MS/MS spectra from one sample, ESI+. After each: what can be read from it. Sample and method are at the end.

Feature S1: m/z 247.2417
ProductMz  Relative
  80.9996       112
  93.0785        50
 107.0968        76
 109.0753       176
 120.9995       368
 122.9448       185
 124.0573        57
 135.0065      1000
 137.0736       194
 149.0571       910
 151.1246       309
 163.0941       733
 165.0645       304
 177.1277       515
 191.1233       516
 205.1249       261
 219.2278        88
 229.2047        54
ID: Composition C18H31+; not identified further. A better scan would help confirm this. Much of the strong signal is not assigned to this ion. RT = 1593 s

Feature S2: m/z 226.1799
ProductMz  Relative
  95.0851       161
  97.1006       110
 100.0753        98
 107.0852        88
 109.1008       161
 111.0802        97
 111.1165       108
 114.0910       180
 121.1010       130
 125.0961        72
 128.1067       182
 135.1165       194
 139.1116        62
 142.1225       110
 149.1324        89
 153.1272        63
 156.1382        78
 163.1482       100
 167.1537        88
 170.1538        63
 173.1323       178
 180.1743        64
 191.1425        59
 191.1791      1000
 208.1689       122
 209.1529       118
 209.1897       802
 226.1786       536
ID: Composition C13H24NO2+; not identified further. A better scan would help confirm this. RT = 1602 s

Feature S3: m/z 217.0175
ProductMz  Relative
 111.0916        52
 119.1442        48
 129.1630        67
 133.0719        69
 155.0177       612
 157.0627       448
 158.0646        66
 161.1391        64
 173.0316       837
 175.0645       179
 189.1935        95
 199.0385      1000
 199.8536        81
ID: Unknown. RT = 1606 s

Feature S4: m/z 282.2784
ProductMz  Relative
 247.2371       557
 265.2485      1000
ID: Ion formula probably C18H36NO+. RT = 1607 s

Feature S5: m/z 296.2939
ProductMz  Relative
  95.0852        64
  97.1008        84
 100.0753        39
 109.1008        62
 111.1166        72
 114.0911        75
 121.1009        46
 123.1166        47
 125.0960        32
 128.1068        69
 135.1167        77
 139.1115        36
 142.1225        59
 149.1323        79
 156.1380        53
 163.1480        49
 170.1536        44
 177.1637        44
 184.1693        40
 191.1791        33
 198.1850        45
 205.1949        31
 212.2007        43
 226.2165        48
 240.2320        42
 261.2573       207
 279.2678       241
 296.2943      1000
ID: Likely formula C19H37NO ([M+H]+, ion C19H38NO+). Likely class: Fatty Acyls. RT = 1607 s.
Fragment ions: 95.0852 = C7H11+ | 97.1008 = C7H13+ | 100.0753 = C5H10NO+ | 109.1008 = C8H13+ | 111.1166 = C8H15+ | 114.0911 = C6H12NO+ | 121.1009 = C9H13+ | 123.1166 = C9H15+ | 125.0960 = C8H13O+ | 128.1068 = C7H14NO+ | 135.1167 = C10H15+ | 139.1115 = C9H15O+ | 142.1225 = C8H16NO+ | 149.1323 = C11H17+ | 156.1380 = C9H18NO+ | 170.1536 = C10H20NO+ | 184.1693 = C11H22NO+ | 198.1850 = C12H24NO+ (loss of C7H14) | 212.2007 = C13H26NO+ (loss of C6H12) | 226.2165 = C14H28NO+ (loss of C5H10) | 240.2320 = C15H30NO+ (loss of C4H8) | 261.2573 = C19H33+ (loss of H2O + NH3) | 279.2678 = C19H35O+ (loss of NH3) | 296.2943 = C19H38NO+ (precursor)

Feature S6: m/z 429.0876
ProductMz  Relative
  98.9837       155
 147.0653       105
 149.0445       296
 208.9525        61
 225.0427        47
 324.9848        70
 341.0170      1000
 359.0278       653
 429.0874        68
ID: Reads as siloxane background ion. RT = 1619 s

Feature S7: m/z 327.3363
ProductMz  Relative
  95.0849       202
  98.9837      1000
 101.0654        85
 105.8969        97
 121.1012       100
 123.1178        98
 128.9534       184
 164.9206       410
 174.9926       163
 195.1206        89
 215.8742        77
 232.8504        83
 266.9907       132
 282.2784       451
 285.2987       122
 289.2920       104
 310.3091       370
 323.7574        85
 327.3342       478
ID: Losses from the precursor: NH3 to 310.3091, C2H7N to 282.2784. Fragments with one fitting formula: 121.1012 C9H13+, 95.0849 C7H11+. RT = 1623 s

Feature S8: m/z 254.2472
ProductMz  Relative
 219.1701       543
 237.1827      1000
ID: Composition C16H32NO+; not identified further. A better scan would help confirm this. Much of the strong signal is not assigned to this ion. RT = 1632 s

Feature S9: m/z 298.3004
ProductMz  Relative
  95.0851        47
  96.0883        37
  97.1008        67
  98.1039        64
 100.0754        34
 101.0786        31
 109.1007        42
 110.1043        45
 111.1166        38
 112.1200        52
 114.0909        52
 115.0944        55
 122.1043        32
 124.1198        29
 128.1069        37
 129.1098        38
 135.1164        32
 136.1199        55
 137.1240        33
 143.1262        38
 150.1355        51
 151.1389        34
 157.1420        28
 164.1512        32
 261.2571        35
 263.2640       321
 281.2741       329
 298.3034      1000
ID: Losses from the precursor: NH3 to 281.2741, H2O + NH3 to 263.2640. Fragments with one fitting formula: 97.1008 C7H13+, 95.0851 C7H11+. RT = 1643 s

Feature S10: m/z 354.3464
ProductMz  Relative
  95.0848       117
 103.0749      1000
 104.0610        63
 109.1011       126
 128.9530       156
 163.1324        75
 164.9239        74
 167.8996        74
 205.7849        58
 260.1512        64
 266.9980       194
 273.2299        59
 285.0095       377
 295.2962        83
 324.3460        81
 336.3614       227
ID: Fragments with one fitting formula: 109.1011 C8H13+, 95.0848 C7H11+. RT = 1660 s

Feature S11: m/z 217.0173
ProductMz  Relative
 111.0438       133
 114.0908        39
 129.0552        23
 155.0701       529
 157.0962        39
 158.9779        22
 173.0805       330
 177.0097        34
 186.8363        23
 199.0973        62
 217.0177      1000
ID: Fragments with one fitting formula: 111.0438 C6H7O2+. RT = 1667 s

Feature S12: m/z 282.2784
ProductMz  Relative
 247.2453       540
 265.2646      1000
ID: Ion formula probably C18H36NO+. Much of the strong signal is not assigned to this ion. RT = 1673 s

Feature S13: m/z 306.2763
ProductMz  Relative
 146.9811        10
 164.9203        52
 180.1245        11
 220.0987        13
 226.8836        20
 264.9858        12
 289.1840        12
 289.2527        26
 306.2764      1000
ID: Ion formula probably C18H37NNaO+. Another ion of the same compound would help confirm this. RT = 1686 s

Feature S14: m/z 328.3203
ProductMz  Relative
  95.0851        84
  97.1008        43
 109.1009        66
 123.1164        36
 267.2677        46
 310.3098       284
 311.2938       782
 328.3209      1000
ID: Likely NAE 18:0, CCCCCCCCCCCCCCCCCC(=O)NCCO or a close isomer (C20H41NO2, [M+H]+). RT = 1688 s.
Ranked candidates for C20H41NO2 [M+H]+: NAE 18:0, CCCCCCCCCCCCCCCCCC(=O)NCCO, p=0.70 | none of these, p=0.30
Fragment ions: 95.0851 = C7H11+ | 97.1008 = C7H13+ | 109.1009 = C8H13+ | 123.1164 = C9H15+ | 267.2677 = C18H35O+ (loss of C2H7NO) | 310.3098 = C20H40NO+ (loss of H2O) | 311.2938 = C20H39O2+ (loss of NH3) | 328.3209 = C20H42NO2+ (precursor)

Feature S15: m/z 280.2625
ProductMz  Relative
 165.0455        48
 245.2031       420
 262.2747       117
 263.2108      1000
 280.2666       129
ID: Composition C18H34NO+; not identified further. A better scan would help confirm this. Much of the strong signal is not assigned to this ion. RT = 1691 s

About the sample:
Source: Homo sapiens
Instrument: LTQ Orbitrap Velos
Preparation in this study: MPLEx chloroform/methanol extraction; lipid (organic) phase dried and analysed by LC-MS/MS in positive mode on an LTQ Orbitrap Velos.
This injection: time: 3 hours; method: lipidomics, positive mode; material: Calu-3 2B4 cells; treatment: MERS-CoV expressing RFP infection
Dataset: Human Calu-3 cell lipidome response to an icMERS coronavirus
